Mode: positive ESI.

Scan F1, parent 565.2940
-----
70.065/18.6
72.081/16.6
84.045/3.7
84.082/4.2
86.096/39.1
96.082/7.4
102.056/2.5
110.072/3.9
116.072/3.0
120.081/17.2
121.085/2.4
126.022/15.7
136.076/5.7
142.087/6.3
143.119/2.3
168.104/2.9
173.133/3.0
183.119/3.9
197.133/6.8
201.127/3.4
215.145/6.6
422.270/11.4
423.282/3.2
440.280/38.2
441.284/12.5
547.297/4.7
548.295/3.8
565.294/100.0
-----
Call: Low-mass fragments fit 173.133 C13H17+, 143.119 C7H15N2O+, 120.081 C8H10N+, 116.072 C5H10NO2+, 102.056 C4H8NO2+, 96.082 C6H10N+, 86.096 C5H12N+, 84.082 C5H10N+, 84.045 C4H6NO+, 72.081 C4H10N+, 70.065 C4H8N+. Retention 173 s.

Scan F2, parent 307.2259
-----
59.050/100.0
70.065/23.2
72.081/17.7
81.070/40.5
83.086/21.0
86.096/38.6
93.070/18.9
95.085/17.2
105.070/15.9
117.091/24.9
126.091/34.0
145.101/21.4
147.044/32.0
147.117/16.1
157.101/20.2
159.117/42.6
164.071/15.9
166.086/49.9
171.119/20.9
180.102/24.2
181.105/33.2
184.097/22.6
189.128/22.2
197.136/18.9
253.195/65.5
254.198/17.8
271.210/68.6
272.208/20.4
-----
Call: Losses from the precursor: 3 H2O to 253.195. Low-mass fragments fit 159.117 C12H15+, 147.117 C11H15+, 145.101 C11H13+, 105.070 C8H9+, 95.085 C7H11+, 93.070 C7H9+, 86.096 C5H12N+, 83.086 C6H11+, 81.070 C6H9+, 72.081 C4H10N+, 70.065 C4H8N+, 59.050 C3H7O+. Retention 173 s.

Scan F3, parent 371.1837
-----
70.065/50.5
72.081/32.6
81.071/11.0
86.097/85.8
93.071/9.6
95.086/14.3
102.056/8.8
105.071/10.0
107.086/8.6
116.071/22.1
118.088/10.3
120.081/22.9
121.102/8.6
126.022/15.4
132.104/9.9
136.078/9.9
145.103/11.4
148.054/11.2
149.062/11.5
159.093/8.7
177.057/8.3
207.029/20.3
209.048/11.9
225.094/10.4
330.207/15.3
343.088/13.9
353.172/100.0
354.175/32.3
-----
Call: Losses from the precursor: H2O to 353.172. Low-mass fragments fit 121.102 C9H13+, 120.081 C8H10N+, 116.071 C5H10NO2+, 107.086 C8H11+, 105.071 C8H9+, 102.056 C4H8NO2+, 95.086 C7H11+, 93.071 C7H9+, 86.097 C5H12N+, 81.071 C6H9+, 72.081 C4H10N+, 70.065 C4H8N+. Retention 175 s.

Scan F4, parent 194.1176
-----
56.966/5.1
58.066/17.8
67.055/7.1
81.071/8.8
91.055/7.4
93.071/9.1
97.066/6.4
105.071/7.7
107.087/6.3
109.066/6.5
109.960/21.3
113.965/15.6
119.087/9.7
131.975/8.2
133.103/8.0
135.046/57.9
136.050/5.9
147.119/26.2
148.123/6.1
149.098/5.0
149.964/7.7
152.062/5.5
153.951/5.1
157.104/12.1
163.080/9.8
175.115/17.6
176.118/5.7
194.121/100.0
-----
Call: Low-mass fragments fit 93.071 C7H9+, 91.055 C7H7+, 81.071 C6H9+, 67.055 C5H7+, 58.066 C3H8N+. Retention 175 s.

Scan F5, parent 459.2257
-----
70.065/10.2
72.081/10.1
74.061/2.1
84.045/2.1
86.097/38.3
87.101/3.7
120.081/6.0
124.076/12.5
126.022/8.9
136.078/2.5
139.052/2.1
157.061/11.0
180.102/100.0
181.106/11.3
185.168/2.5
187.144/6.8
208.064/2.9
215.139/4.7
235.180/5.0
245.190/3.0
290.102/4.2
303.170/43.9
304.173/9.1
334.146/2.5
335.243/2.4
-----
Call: Low-mass fragments fit 120.081 C8H10N+, 86.097 C5H12N+, 72.081 C4H10N+, 70.065 C4H8N+. Retention 175 s.

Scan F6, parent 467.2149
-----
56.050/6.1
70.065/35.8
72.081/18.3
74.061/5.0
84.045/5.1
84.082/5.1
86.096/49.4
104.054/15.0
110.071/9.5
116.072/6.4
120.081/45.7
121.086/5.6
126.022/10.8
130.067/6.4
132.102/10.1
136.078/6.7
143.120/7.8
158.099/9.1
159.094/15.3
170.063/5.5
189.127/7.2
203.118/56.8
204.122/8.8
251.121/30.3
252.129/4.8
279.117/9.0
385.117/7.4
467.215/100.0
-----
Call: Tentatively JBIR-94, COc1cc(CCC(=O)NCCCCNC(=O)CCc2ccc(O)c(OC)c2)ccc1O (C24H32N2O6, [M+Na]+). This ion alone may not settle the call. (p = 0.55). Retention 176 s.
Assigned peaks: m/z 56.050 C3H6N+; m/z 70.065 C4H8N+; m/z 72.081 C4H10N+; m/z 74.061 C3H8NO+; m/z 84.045 C4H6NO+; m/z 84.082 C5H10N+; m/z 86.096 C5H12N+; m/z 120.081 C8H10N+; m/z 132.102 C6H14NO2+; m/z 189.127 C13H17O+; m/z 203.118 C12H15N2O+; m/z 279.117 C22H15+; m/z 467.215 C24H32N2NaO6+ (precursor)

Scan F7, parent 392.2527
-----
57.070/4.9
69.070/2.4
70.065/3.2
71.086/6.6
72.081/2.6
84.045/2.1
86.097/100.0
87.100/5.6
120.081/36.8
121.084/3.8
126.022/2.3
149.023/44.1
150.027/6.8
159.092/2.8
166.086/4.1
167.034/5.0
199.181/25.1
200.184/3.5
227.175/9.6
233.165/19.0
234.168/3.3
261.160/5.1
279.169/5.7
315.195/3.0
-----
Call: [M+H]+ of C21H33N3O4; a weak lead is Leu-Leu-Phe, CC(C)CC(N)C(=O)NC(CC(C)C)C(=O)NC(Cc1ccccc1)C(=O)O or something close to it. Likely class: Polypeptides. (p = 0.52). Retention 176 s.
Candidates for C21H33N3O4 [M+H]+, with the chance of each: Leu-Leu-Phe, CC(C)CC(N)C(=O)NC(CC(C)C)C(=O)NC(Cc1ccccc1)C(=O)O 23%; Leu-Ile-Phe, CCC(C)C(NC(=O)C(N)CC(C)C)C(=O)NC(Cc1ccccc1)C(=O)O 10%; Ile-Leu-Phe, CCC(C)C(N)C(=O)NC(CC(C)C)C(=O)NC(Cc1ccccc1)C(=O)O 6%; Ile-Ile-Phe, CCC(C)C(N)C(=O)NC(C(=O)NC(Cc1ccccc1)C(=O)O)C(C)CC 6%; none of these 55%
Assigned peaks: m/z 57.070 C4H9+; m/z 71.086 C5H11+; m/z 86.097 C5H12N+; m/z 120.081 C8H10N+; m/z 149.023 C8H5O3+; m/z 166.086 C9H12NO2+; m/z 167.034 C8H7O4+; m/z 199.181 C11H23N2O+; m/z 227.175 C12H23N2O2+; m/z 233.165 C14H21N2O+; m/z 261.160 C15H21N2O2+; m/z 279.169 C15H23N2O3+

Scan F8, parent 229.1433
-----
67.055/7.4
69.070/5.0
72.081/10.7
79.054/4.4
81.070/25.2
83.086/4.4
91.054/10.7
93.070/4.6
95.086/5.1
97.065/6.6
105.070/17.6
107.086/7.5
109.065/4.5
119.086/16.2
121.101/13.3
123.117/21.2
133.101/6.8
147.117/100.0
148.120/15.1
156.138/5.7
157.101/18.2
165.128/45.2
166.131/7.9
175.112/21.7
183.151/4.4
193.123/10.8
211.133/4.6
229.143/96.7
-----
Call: Probably FA 12:2;O2, C12H20O4, as [M+H]+. (p = 0.77). Retention 177 s.
Assigned peaks: m/z 67.055 C5H7+; m/z 69.070 C5H9+; m/z 79.054 C6H7+; m/z 81.070 C6H9+; m/z 83.086 C6H11+; m/z 91.054 C7H7+; m/z 93.070 C7H9+; m/z 95.086 C7H11+; m/z 97.065 C6H9O+; m/z 105.070 C8H9+; m/z 107.086 C8H11+; m/z 109.065 C7H9O+; m/z 119.086 C9H11+; m/z 121.101 C9H13+; m/z 123.117 C9H15+; m/z 133.101 C10H13+ loss of C2H8O4; m/z 147.117 C11H15+ loss of CH6O4; m/z 157.101 C12H13+ loss of H8O4; m/z 165.128 C11H17O+ loss of CH2O2 + H2O; m/z 175.112 C12H15O+ loss of 3 H2O; m/z 193.123 C12H17O2+ loss of 2 H2O; m/z 211.133 C12H19O3+ loss of H2O; m/z 229.143 C12H21O4+ (precursor)

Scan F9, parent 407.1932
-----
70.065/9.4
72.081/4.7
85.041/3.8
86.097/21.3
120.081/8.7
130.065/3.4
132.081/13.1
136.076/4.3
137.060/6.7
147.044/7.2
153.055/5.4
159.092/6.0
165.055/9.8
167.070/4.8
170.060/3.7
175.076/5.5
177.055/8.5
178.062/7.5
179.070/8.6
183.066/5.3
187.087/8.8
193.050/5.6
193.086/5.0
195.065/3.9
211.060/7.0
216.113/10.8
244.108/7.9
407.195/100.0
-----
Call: Likely formula C22H28N2O4 ([M+Na]+, ion C22H28N2NaO4+). This ion alone may not settle the call. (p = 0.84). Retention 177 s.
Assigned peaks: m/z 70.065 C4H8N+; m/z 72.081 C4H10N+; m/z 85.041 C3H5N2O+; m/z 86.097 C5H12N+; m/z 120.081 C8H10N+; m/z 130.065 C9H8N+; m/z 132.081 C9H10N+; m/z 136.076 C8H10NO+; m/z 137.060 C8H9O2+; m/z 147.044 C9H7O2+; m/z 153.055 C8H9O3+; m/z 159.092 C10H11N2+; m/z 165.055 C9H9O3+; m/z 167.070 C9H11O3+; m/z 170.060 C11H8NO+; m/z 175.076 C11H11O2+; m/z 177.055 C10H9O3+; m/z 178.062 C11H9NNa+; m/z 179.070 C10H11O3+; m/z 183.066 C9H11O4+; m/z 187.087 C11H11N2O+; m/z 193.050 C10H9O4+; m/z 193.086 C11H13O3+; m/z 195.065 C10H11O4+; m/z 211.060 C11H10NNaO2+•; m/z 244.108 C16H15NNa+; m/z 407.195 C22H28N2NaO4+ (precursor)

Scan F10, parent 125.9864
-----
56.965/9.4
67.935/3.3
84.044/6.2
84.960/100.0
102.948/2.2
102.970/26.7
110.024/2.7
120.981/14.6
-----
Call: Likely calcium adduct ion: CaC3H4NO2+. (p = 0.65). Retention 177 s.

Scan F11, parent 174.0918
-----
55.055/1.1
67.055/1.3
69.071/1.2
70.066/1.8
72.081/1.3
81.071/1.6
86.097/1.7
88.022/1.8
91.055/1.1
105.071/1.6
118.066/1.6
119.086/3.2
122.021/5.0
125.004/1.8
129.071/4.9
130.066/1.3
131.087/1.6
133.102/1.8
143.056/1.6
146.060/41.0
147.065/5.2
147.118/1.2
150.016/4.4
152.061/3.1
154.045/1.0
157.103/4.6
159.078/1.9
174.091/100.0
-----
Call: Likely formula C11H11NO ([M+H]+, ion C11H12NO+). (p = 0.84). Retention 178 s.
Assigned peaks: m/z 70.066 C4H8N+; m/z 119.086 C9H11+ loss of C2HNO; m/z 146.060 C9H8NO+ loss of C2H4; m/z 174.091 C11H12NO+ (precursor)

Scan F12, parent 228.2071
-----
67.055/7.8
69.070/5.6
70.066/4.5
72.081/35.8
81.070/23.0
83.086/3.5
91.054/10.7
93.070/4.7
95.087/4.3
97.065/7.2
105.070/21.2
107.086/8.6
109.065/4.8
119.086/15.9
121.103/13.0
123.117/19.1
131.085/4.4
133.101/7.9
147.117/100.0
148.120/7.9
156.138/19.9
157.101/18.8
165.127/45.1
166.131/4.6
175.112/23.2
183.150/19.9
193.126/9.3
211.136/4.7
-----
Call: Tentative composition C12H26N3O+. This spectrum alone may not be enough to confirm it. Retention 178 s.

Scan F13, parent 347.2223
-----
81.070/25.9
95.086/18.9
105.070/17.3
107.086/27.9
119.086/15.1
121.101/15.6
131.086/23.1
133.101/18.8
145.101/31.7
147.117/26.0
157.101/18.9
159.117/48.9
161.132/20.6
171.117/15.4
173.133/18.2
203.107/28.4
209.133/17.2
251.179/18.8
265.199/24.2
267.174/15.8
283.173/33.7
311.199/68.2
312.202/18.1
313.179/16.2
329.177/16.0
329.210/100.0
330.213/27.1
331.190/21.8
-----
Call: Losses from the precursor: H2O to 329.210. Low-mass fragments fit 173.133 C13H17+, 171.117 C13H15+, 161.132 C12H17+, 159.117 C12H15+, 157.101 C12H13+, 147.117 C11H15+, 145.101 C11H13+, 133.101 C10H13+, 131.086 C10H11+, 121.101 C9H13+, 119.086 C9H11+, 107.086 C8H11+, 105.070 C8H9+, 95.086 C7H11+, 81.070 C6H9+. Retention 178 s.

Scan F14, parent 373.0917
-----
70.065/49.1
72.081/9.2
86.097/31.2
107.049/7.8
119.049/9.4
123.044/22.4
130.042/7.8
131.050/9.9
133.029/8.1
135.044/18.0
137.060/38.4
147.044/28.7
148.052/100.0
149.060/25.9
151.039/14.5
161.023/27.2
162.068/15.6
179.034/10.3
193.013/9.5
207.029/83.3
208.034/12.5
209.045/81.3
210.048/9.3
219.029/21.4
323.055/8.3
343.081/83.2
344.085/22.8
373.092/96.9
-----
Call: Losses from the precursor: CH2O to 343.081. Low-mass fragments fit 86.097 C5H12N+, 72.081 C4H10N+, 70.065 C4H8N+. Candidate ion formulas, none certain: C11H21N2O10S+ (score 0.28, explains 96%). Retention 178 s.

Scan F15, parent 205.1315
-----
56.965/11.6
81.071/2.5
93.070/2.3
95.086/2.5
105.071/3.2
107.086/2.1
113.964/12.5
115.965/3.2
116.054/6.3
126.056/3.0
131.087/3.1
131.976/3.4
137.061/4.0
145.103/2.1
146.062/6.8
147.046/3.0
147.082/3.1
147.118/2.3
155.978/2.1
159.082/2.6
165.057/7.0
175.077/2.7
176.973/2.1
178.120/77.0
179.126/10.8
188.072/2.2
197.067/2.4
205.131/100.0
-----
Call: Composition C10H18N2NaO+; not identified further. A better scan would help confirm this. (p = 0.93). Retention 179 s.
Assigned peaks: m/z 105.071 C8H9+; m/z 178.120 C9H17NNaO+ loss of HCN; m/z 205.131 C10H18N2NaO+ (precursor)

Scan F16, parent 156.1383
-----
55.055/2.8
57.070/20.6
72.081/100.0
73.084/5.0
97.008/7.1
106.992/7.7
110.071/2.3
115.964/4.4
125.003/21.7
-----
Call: Likely formula C9H17NO ([M+H]+, ion C9H18NO+). (p = 0.80). Retention 179 s.
Assigned peaks: m/z 57.070 C4H9+ loss of C5H9NO; m/z 72.081 C4H10N+ loss of C5H8O

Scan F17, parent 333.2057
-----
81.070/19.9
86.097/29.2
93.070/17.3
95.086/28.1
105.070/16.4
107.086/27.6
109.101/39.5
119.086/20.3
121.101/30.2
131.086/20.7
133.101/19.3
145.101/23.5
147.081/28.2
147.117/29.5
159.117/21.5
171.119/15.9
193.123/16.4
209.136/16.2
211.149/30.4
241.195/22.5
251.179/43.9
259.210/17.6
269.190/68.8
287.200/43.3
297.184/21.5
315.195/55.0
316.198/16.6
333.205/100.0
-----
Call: Losses from the precursor: H2O to 315.195, 2 H2O to 297.184, CH2O2 to 287.200, CH2O2 + H2O to 269.190. Low-mass fragments fit 159.117 C12H15+, 147.117 C11H15+, 145.101 C11H13+, 133.101 C10H13+, 131.086 C10H11+, 121.101 C9H13+, 119.086 C9H11+, 109.101 C8H13+, 107.086 C8H11+, 105.070 C8H9+, 95.086 C7H11+, 93.070 C7H9+, 86.097 C5H12N+, 81.070 C6H9+. Retention 179 s.

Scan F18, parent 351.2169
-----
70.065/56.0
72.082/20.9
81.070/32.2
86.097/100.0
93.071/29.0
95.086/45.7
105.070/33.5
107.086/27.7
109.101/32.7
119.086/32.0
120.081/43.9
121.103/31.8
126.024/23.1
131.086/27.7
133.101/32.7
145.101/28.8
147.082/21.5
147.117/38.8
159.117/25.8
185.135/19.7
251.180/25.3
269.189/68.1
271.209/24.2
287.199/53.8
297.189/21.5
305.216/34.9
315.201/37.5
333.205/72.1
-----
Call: Losses from the precursor: H2O to 333.205, CH2O2 + H2O to 287.199. Low-mass fragments fit 159.117 C12H15+, 147.117 C11H15+, 145.101 C11H13+, 133.101 C10H13+, 131.086 C10H11+, 120.081 C8H10N+, 119.086 C9H11+, 109.101 C8H13+, 107.086 C8H11+, 105.070 C8H9+, 95.086 C7H11+, 93.071 C7H9+, 86.097 C5H12N+, 81.070 C6H9+, 72.082 C4H10N+, 70.065 C4H8N+. Candidate ion formulas, none certain: C21H27N4O+ (score 0.38, explains 86%). Retention 180 s.

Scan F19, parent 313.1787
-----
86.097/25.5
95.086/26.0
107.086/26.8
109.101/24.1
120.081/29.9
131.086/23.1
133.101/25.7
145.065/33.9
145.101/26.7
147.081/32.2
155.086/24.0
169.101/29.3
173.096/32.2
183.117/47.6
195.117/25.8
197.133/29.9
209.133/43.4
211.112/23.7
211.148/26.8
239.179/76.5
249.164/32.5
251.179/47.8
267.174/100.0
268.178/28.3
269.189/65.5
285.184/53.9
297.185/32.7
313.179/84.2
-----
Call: Losses from the precursor: CO to 285.184, CO2 to 269.189, CH2O2 to 267.174, C2H2O3 to 239.179. Low-mass fragments fit 169.101 C13H13+, 155.086 C12H11+, 145.101 C11H13+, 133.101 C10H13+, 131.086 C10H11+, 120.081 C8H10N+, 109.101 C8H13+, 107.086 C8H11+, 95.086 C7H11+, 86.097 C5H12N+. Retention 180 s.

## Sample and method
Source: Mus musculus
Mass spectrometer: Q-Exactive
Study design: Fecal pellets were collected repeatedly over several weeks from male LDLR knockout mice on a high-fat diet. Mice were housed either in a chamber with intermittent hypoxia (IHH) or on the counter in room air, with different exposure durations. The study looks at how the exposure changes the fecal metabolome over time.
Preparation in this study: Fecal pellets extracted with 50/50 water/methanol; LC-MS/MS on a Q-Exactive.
Sample: extract: 50/50 water/methanol; dose: 6 weeks; latitude and longitude as deposited: 32.84 N, 117.26 W; genotype: LDLR knockout; material: feces; medium: high-fat diet; setting: In chamber; cage: 5; time: collection 8; treatment: intermittent hypoxia (IHH)
Project: Mouse Fecal Metabolites
